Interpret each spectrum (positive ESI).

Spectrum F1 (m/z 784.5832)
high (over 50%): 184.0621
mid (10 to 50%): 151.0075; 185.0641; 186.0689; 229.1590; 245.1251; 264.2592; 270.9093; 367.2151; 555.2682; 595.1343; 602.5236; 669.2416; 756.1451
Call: Ion formula probably C44H83NO8P+. RT 6.5 min.

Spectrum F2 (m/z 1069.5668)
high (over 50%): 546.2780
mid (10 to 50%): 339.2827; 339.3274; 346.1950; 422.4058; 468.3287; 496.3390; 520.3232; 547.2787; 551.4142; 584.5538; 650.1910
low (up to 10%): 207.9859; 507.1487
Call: Composition C48H92N2NaO18P2+; not identified further. Another ion of the same compound would help confirm this. Much of the strong signal is not assigned to this ion. RT 6.7 min.

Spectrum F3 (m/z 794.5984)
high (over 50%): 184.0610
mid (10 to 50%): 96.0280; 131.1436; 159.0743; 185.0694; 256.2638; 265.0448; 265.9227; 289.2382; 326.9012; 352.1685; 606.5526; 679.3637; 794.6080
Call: Tentatively the lipid PC O-38:5 (C46H84NO7P, [M+H]+). A better scan would help confirm this. RT 7.3 min.
Assigned peaks: 96.0280 = CH6NO4+ | 131.1436 = C8H19O+ | 185.0694 = C8H11NO4+• | 256.2638 = C16H34NO+ | 289.2382 = C16H33O4+ | 794.6080 = C46H85NO7P+ (precursor)

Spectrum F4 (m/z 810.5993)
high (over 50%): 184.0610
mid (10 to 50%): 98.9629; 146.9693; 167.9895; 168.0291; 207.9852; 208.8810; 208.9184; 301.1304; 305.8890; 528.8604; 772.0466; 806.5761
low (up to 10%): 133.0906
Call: Ion formula probably C46H85NO8P+. RT 7.4 min.
Assigned peaks: 168.0291 = C7H6NO4+

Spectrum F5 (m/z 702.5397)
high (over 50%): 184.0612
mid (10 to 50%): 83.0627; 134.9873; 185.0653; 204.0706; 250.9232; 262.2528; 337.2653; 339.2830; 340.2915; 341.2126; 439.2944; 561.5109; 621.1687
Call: Ion formula probably C39H77NO7P+. RT 7.5 min.
Assigned peaks: 262.2528 = C18H32N+ | 341.2126 = C22H29O3+

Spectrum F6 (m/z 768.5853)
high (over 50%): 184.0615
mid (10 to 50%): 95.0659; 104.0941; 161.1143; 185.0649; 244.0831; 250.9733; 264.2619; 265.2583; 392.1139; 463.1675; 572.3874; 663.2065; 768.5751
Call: Ion formula probably C44H83NO7P+. A better scan would help confirm this. RT 7.6 min.

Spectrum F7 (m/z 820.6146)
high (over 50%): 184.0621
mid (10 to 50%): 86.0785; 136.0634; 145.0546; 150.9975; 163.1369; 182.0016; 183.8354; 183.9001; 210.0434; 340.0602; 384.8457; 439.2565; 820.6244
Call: Ion formula probably C48H87NO7P+. A better scan would help confirm this. Much of the strong signal is not assigned to this ion. RT 7.6 min.

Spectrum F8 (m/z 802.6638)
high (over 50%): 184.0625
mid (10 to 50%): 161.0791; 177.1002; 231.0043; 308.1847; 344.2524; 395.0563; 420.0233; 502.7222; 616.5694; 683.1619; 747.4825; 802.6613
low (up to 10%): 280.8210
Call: Ion formula probably C46H93NO7P+. A better scan would help confirm this. Much of the strong signal is not assigned to this ion. RT 7.9 min.

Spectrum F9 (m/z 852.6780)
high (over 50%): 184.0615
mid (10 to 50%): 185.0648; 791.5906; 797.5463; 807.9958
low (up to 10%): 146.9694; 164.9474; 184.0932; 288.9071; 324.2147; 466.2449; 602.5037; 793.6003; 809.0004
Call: Ion formula probably C50H95NO7P+. A better scan would help confirm this. RT 8.2 min.

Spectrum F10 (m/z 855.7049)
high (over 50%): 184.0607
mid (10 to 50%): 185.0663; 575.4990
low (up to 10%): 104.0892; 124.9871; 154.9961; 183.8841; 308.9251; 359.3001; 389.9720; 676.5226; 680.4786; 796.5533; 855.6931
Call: Tentatively the lipid PC O-42:3 (C50H96NO7P, [M+H]+). The selected precursor is its M+1 isotope peak. RT 8.3 min.

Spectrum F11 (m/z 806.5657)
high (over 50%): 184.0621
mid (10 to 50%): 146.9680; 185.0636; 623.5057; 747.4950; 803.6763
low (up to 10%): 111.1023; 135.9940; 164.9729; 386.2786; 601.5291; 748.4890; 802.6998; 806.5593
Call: Ion formula probably C44H82NNaO8P+. RT 8.5 min.
Assigned peaks: 386.2786 = C19H42NNaO3P+ | 623.5057 = C41H67O4+ | 747.4950 = C41H73NaO8P+ (loss of C3H9N) | 748.4890 = C40H72NNaO8P+ (loss of C4H10) | 806.5593 = C44H82NNaO8P+ (precursor)

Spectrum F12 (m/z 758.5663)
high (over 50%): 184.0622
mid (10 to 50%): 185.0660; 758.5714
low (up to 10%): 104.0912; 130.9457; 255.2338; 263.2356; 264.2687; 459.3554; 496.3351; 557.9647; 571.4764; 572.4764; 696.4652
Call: Ion formula probably C42H81NO8P+. Another ion of the same compound would help confirm this. RT 8.5 min.

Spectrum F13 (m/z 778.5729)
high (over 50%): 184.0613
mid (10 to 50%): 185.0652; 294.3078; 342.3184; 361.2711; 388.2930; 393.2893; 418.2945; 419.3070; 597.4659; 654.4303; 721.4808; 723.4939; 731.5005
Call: Ion formula probably C45H81NO7P+. RT 9.4 min.
Assigned peaks: 361.2711 = C23H37O3+ | 418.2945 = C25H40NO4+

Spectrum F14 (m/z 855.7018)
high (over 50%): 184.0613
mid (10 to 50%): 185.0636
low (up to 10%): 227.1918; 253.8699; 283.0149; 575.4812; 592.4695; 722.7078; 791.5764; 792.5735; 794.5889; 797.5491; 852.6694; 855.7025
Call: Tentatively the lipid PC O-42:3 (C50H96NO7P, [M+H]+). The selected precursor is its M+1 isotope peak. RT 9.4 min.

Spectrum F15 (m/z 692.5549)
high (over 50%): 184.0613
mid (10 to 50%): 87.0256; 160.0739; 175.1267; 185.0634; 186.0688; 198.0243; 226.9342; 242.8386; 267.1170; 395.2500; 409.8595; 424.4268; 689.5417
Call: Ion formula probably C38H79NO7P+. A better scan would help confirm this. RT 9.7 min.

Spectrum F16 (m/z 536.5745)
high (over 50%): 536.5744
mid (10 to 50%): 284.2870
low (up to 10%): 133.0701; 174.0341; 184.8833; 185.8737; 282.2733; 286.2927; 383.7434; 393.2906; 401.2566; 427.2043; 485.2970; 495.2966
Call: Ion formula probably C36H74NO+. A better scan would help confirm this. RT 9.7 min.

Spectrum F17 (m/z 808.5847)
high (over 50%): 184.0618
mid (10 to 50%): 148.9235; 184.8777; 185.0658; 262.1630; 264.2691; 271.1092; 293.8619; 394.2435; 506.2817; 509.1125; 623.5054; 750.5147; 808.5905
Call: Formula: undetermined. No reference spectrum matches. RT 10.2 min.

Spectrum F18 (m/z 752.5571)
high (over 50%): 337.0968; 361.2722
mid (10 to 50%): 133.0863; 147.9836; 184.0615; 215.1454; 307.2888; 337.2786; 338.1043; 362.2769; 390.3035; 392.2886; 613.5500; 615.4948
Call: Ion formula probably C43H79NO7P+. RT 10.3 min.

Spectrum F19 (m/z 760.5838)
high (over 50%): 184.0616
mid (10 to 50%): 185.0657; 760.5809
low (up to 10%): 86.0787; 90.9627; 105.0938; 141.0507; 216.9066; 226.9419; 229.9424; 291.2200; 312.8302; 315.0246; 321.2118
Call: Ion formula probably C42H83NO8P+. Likely class: Glycerophospholipids. RT 11.0 min.

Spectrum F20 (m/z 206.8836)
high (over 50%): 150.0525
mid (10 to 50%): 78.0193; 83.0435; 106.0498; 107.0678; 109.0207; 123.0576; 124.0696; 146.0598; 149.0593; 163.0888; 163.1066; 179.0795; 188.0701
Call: Formula: undetermined. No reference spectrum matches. RT 12.6 min.

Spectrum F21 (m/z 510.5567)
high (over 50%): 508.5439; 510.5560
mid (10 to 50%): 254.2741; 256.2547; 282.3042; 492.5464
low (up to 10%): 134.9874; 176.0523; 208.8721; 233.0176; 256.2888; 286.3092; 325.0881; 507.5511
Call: Mass differences fit H2O to 492.5464. Formula: undetermined. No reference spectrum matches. RT 12.6 min.

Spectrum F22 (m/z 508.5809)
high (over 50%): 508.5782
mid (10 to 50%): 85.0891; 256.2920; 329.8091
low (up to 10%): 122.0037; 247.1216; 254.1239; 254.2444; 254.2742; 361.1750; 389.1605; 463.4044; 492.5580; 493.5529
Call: Ion formula probably C35H74N+. RT 13.1 min.

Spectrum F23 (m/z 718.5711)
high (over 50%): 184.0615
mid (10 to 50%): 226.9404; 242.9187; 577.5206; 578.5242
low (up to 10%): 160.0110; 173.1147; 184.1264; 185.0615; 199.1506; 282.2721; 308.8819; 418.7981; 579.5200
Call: Tentatively the lipid PC O-32:1 (C40H80NO7P, [M+H]+). A better scan would help confirm this. RT 13.3 min.
Assigned peaks: 577.5206 = C37H69O4+ | 578.5242 = C33H73NO4P+

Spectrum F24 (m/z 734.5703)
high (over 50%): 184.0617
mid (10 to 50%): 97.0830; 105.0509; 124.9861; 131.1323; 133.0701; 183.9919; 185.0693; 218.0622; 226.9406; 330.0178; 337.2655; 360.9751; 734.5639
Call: Ion formula probably C40H81NO8P+. Likely class: Glycerophospholipids. RT 13.3 min.
Assigned peaks: 183.9919 = C7H5O4P+• | 185.0693 = C8H11NO4+• | 734.5639 = C40H81NO8P+ (precursor)

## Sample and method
Species: Homo sapiens
Acquired on: maXis
Method: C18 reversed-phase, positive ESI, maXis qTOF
Material: sputum
Study: Cross Sectional CF Sputum Samples
